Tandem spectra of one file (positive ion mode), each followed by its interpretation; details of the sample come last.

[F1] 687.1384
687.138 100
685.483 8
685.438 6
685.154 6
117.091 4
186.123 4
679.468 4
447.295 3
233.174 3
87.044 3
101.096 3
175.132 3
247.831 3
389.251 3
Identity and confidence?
Low-mass fragments fit 117.091 C6H13O2+, 101.096 C6H13O+, 87.044 C4H7O2+. No formula scored well. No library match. tR 613 s.

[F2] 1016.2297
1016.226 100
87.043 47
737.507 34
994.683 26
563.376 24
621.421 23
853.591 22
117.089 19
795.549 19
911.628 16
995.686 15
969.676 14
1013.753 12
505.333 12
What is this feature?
Low-mass fragments fit 87.043 C4H7O2+. No formula scored well. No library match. tR 613 s.

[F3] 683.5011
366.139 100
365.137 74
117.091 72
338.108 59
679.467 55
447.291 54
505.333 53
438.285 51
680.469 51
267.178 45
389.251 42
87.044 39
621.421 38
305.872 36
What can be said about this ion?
Low-mass fragments fit 117.091 C6H13O2+, 87.044 C4H7O2+. No formula scored well. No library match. tR 613 s.

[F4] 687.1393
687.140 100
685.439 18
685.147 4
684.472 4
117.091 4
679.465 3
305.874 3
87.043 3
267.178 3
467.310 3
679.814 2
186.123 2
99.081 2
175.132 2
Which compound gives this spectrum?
Low-mass fragments fit 117.091 C6H13O2+, 99.081 C6H11O+. No formula scored well. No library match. tR 614 s.

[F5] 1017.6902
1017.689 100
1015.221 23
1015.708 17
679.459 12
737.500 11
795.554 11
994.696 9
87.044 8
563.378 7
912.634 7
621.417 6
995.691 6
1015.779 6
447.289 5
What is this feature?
Low-mass fragments fit 87.044 C4H7O2+. No formula scored well. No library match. tR 614 s.

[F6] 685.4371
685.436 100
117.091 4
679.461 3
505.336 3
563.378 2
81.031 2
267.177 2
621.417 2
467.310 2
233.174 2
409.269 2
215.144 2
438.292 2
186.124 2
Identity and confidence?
Best ion formula, uncertain: C42H63NaO4P+. This ion alone may not settle the call. tR 615 s.

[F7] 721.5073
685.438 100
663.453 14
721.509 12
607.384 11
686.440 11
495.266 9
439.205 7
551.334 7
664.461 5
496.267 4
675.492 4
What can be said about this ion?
Best ion formula, uncertain: C44H70N2O4P+. This ion alone may not settle the call. Some main peaks are unassigned, so the spectrum may be mixed. tR 615 s.

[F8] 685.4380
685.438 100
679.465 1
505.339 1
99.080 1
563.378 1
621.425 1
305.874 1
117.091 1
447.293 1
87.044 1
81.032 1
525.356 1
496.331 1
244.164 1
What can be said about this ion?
Best ion formula, uncertain: C42H63NaO4P+. This ion alone may not settle the call. tR 616 s.

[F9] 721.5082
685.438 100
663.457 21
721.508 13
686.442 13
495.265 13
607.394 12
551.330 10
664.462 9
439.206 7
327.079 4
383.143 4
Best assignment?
Best ion formula, uncertain: C44H70N2O4P+. This ion alone may not settle the call. Some main peaks are unassigned, so the spectrum may be mixed. tR 617 s.

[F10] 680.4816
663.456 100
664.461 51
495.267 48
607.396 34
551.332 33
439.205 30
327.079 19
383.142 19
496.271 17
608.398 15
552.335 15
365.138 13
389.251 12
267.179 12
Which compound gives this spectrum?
Best ion formula, uncertain: C42H67NO4P+. tR 617 s.

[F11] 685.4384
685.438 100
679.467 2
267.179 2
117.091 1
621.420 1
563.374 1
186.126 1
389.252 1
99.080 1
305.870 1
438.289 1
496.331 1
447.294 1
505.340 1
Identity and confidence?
Best ion formula, uncertain: C42H63NaO4P+. This ion alone may not settle the call. tR 617 s.

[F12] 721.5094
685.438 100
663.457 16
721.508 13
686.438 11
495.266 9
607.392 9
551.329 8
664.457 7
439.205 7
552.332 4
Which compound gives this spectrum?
Best ion formula, uncertain: C44H70N2O4P+. This ion alone may not settle the call. Some main peaks are unassigned, so the spectrum may be mixed. tR 617 s.

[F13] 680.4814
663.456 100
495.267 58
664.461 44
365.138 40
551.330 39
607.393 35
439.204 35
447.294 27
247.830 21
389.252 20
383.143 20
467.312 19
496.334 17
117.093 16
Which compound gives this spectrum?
Best ion formula, uncertain: C42H67NO4P+. This scan alone may not settle the call. tR 618 s.

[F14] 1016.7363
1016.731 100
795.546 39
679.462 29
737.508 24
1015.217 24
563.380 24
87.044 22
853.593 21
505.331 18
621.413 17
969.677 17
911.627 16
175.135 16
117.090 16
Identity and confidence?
Low-mass fragments fit 87.044 C4H7O2+. No formula scored well. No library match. tR 618 s.

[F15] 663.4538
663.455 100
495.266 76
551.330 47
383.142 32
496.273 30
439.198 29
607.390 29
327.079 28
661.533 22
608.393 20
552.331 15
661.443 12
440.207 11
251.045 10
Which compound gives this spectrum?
Likely Tris(2,4-di-tert-butylphenyl)phosphate, CC(C)(C)c1ccc(OP(=O)(Oc2ccc(C(C)(C)C)cc2C(C)(C)C)Oc2ccc(C(C)(C)C)cc2C(C)(C)C)c(C(C)(C)C)c1 (C42H63O4P, [M+H]+). tR 618 s.

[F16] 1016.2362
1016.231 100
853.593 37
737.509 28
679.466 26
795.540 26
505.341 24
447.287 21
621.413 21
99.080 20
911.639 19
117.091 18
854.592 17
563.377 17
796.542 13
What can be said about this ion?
Low-mass fragments fit 117.091 C6H13O2+, 99.080 C6H11O+. No formula scored well. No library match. tR 620 s.

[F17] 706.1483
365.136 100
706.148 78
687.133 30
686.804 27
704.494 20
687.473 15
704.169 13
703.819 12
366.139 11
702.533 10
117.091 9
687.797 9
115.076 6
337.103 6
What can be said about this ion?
Low-mass fragments fit 117.091 C6H13O2+, 115.076 C6H11O2+. No formula scored well. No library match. tR 623 s.

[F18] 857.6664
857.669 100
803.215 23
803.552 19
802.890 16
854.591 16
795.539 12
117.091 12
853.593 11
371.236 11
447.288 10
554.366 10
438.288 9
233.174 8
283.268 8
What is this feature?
Low-mass fragments fit 117.091 C6H13O2+. No formula scored well. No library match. tR 623 s.

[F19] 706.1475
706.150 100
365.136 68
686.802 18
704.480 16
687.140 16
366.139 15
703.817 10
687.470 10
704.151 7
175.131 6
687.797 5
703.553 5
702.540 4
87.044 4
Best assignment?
Low-mass fragments fit 87.044 C4H7O2+. No formula scored well. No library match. tR 623 s.

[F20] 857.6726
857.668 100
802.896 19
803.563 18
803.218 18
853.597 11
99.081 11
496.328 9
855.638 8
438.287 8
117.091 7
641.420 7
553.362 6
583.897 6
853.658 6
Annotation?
Low-mass fragments fit 117.091 C6H13O2+, 99.081 C6H11O+. No formula scored well. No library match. tR 624 s.

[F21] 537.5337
282.279 100 C18H36NO+
537.538 62 C34H69N2O2+ (precursor)
283.283 23
281.298 21
299.304 17 C18H39N2O+
300.313 6
281.269 5
What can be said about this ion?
[M+H]+ of C34H68N2O2; a weak lead is N-[2-(hexadecanoylamino)ethyl]hexadecanamide, CCCCCCCCCCCCCCCC(=O)NCCNC(=O)CCCCCCCCCCCCCCC or something close to it. This scan alone may not settle the call. Confidence 0.69. tR 625 s.
Candidates for C34H68N2O2 [M+H]+, with the chance of each: N-[2-(hexadecanoylamino)ethyl]hexadecanamide, CCCCCCCCCCCCCCCC(=O)NCCNC(=O)CCCCCCCCCCCCCCC 0.69; none of these 0.31

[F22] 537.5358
282.280 100 C18H36NO+
537.534 42 C34H69N2O2+ (precursor)
283.282 21
281.296 19
299.305 19 C18H39N2O+
300.307 5
What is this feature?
[M+H]+ of C34H68N2O2; a weak lead is N-[2-(hexadecanoylamino)ethyl]hexadecanamide, CCCCCCCCCCCCCCCC(=O)NCCNC(=O)CCCCCCCCCCCCCCC or something close to it. Likely class: Fatty Acyls. Confidence 0.68. tR 626 s.
Candidates for C34H68N2O2 [M+H]+, with the chance of each: N-[2-(hexadecanoylamino)ethyl]hexadecanamide, CCCCCCCCCCCCCCCC(=O)NCCNC(=O)CCCCCCCCCCCCCCC 0.68; none of these 0.32

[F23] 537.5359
282.279 100 C18H36NO+
537.536 49 C34H69N2O2+ (precursor)
283.282 20
299.304 19
281.295 17 C18H37N2+
Best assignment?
[M+H]+ of C34H68N2O2; a weak lead is N-[2-(hexadecanoylamino)ethyl]hexadecanamide, CCCCCCCCCCCCCCCC(=O)NCCNC(=O)CCCCCCCCCCCCCCC or something close to it. Likely class: Fatty Acyls. Confidence 0.68. tR 627 s.
Candidates for C34H68N2O2 [M+H]+, with the chance of each: N-[2-(hexadecanoylamino)ethyl]hexadecanamide, CCCCCCCCCCCCCCCC(=O)NCCNC(=O)CCCCCCCCCCCCCCC 0.68; none of these 0.32

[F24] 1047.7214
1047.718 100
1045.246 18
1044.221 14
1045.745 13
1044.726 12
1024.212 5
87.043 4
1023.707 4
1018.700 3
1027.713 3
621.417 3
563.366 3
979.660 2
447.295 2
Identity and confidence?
Precursor loses HF to 1027.713, C5H8 to 979.660. Low-mass fragments fit 87.043 C4H7O2+. No formula scored well. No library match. tR 627 s.

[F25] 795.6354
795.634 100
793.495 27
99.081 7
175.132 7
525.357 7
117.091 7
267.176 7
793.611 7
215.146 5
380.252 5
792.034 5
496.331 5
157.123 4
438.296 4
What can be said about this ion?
Low-mass fragments fit 117.091 C6H13O2+. No formula scored well. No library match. tR 636 s.

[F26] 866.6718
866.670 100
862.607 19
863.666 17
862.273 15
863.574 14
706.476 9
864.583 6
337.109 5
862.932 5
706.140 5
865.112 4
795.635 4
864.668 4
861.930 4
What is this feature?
Best ion formula, uncertain: C48H93NNaO10+. This ion alone may not settle the call. tR 636 s.

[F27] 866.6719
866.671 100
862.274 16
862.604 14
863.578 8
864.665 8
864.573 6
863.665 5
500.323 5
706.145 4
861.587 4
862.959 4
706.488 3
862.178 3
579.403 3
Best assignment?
Best ion formula, uncertain: C48H93NNaO10+. This ion alone may not settle the call. tR 638 s.

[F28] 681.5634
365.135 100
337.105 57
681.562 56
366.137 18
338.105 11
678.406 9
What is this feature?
Formula candidates: C39H78NaO7+ (62% of fragment height). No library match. tR 644 s.

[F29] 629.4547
629.455 100 C37H61N2O6+ (precursor)
233.077 89 C8H13N2O6+
234.084 12
175.148 6 C13H19+
398.398 5 C25H52NO2+
235.077 5
365.117 5
627.463 5
627.502 5
560.995 4
626.450 4
627.420 4
117.099 4
Best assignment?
Best ion formula, uncertain: C37H61N2O6+. This scan alone may not settle the call. Confidence 0.72. tR 645 s.

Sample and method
Organism or sample type: Homo sapiens
MS platform: maXis
Material: feces
Dataset: Danone fermentation study
